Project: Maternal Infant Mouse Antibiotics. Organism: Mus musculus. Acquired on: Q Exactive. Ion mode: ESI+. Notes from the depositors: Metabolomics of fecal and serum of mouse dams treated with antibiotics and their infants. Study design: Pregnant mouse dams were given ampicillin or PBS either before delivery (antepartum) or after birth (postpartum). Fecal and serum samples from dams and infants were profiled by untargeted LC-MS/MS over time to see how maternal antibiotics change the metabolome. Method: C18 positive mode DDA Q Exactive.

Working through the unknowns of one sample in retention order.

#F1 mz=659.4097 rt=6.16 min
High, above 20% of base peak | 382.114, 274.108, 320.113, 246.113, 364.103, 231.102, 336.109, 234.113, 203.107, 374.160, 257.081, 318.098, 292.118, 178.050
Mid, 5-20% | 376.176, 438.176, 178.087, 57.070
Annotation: Fragments with one fitting formula: 57.070 C4H9+. No confident formula. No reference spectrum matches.

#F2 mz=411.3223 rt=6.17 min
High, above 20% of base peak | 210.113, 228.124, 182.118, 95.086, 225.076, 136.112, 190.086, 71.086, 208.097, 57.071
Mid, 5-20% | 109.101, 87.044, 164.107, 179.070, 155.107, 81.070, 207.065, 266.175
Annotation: Ranked ion formulas (unconfirmed): C23H43N2O4+ (94% of fragment height). If right, neutral C23H42N2O4, [M+H]+. Under C23H43N2O4+: peaks explained: 266.175 C15H24NO3+, 228.124 C11H18NO4+, 210.113 C11H16NO3+, 208.097 C11H14NO3+, 207.065 C11H11O4+, 190.086 C11H12NO2+, 182.118 C10H16NO2+, 179.070 C10H11O3+, 164.107 C10H14NO+, 155.107 C9H15O2+, 136.112 C9H14N+, 109.101 C8H13+, 95.086 C7H11+, 87.044 C4H7O2+, 81.070 C6H9+, 71.086 C5H11+, 57.071 C4H9+. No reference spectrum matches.

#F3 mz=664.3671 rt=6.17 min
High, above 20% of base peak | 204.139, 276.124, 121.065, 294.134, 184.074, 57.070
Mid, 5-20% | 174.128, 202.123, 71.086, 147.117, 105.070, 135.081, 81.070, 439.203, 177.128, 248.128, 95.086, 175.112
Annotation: Fragments with one fitting formula: 174.128 C12H16N+, 147.117 C11H15+, 135.081 C9H11O+, 121.065 C8H9O+, 105.070 C8H9+, 95.086 C7H11+, 81.070 C6H9+, 71.086 C5H11+, 57.070 C4H9+. Ranked ion formulas (unconfirmed): C28H59NO14P+ (97% of fragment height); C33H55NNaO11+ (100% of fragment height). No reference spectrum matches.

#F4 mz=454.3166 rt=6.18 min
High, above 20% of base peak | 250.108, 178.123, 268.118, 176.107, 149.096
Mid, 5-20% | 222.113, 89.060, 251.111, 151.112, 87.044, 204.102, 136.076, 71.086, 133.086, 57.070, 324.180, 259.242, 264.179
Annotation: Fragments with one fitting formula: 151.112 C10H15O+, 149.096 C10H13O+, 136.076 C8H10NO+, 133.086 C6H13O3+, 89.060 C4H9O2+, 87.044 C4H7O2+, 71.086 C5H11+, 57.070 C4H9+. Ranked ion formulas (unconfirmed): C25H44NO6+ (77% of fragment height). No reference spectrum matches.

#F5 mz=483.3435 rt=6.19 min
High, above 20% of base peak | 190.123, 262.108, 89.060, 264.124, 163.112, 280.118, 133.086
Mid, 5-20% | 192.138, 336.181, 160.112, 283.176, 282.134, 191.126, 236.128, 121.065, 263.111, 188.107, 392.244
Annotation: Fragments with one fitting formula: 163.112 C11H15O+, 160.112 C11H14N+, 133.086 C6H13O3+, 121.065 C8H9O+, 89.060 C4H9O2+. Ranked ion formulas (unconfirmed): C26H47N2O6+ (76% of fragment height). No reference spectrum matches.

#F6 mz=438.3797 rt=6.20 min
High, above 20% of base peak | 89.060, 133.086, 239.149 [C10H23O6+]
Mid, 5-20% | 57.070 [C4H9+], 71.086 [C5H11+], 85.101 [C6H13+], 177.112, 421.352 [C23H49O6+ (loss of NH3)], 240.153
Low, below 5% | 151.097 [C6H15O4+], 90.063, 87.044 [C4H7O2+], 195.123, 95.086
Annotation: Ion C23H52NO6+, likely [M+NH4]+ of C23H48O6; structure open. Likely class: Organooxygen compounds. Confidence 0.89.
Ranked candidates for C23H48O6 [M+NH4]+: 2-[2-[2-[2-(2-tridecoxyethoxy)ethoxy]ethoxy]ethoxy]ethanol, CCCCCCCCCCCCCOCCOCCOCCOCCOCCO: 0.13; CCCCCCCCCCCC(C)OCCOCCOCCOCCOCCO (in silico): 0.08; CCCCCCCC(CCCCC)OCCOCCOCCOCCOCCO: 0.03; not listed: 0.76

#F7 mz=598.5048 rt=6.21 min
High, above 20% of base peak | 232.134 [C14H18NO2+], 322.129, 276.123, 230.118 [C14H16NO2+], 71.086 [C5H11+], 95.086 [C7H11+], 57.070 [C4H9+], 381.300 [C23H41O4+], 411.347 [C25H47O4+], 409.332 [C25H45O4+], 135.117 [C10H15+], 67.055 [C5H7+], 81.070 [C6H9+], 169.050 [C8H9O4+], 109.101 [C8H13+], 204.139 [C13H18NO+], 378.191, 294.134
Annotation: Ion formula probably C35H68NO6+. Confidence 0.77.

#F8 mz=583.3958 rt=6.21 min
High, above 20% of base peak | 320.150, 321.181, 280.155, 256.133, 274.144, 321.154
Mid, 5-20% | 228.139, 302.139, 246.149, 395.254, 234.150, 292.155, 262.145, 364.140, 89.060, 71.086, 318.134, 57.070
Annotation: Ranked ion formulas (unconfirmed): C31H55N2O8+ (91% of fragment height). Under C31H55N2O8+: fragment formulas: 395.254 C21H35N2O5+, 321.181 C17H25N2O4+, 320.150 C17H22NO5+, 318.134 C17H20NO5+, 302.139 C17H20NO4+, 292.155 C16H22NO4+, 280.155 C15H22NO4+, 274.144 C16H20NO3+, 262.145 C15H20NO3+, 256.133 C16H18NO2+, 246.149 C15H20NO2+, 234.150 C14H20NO2+, 228.139 C15H18NO+, 71.086 C5H11+, 57.070 C4H9+. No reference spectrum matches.
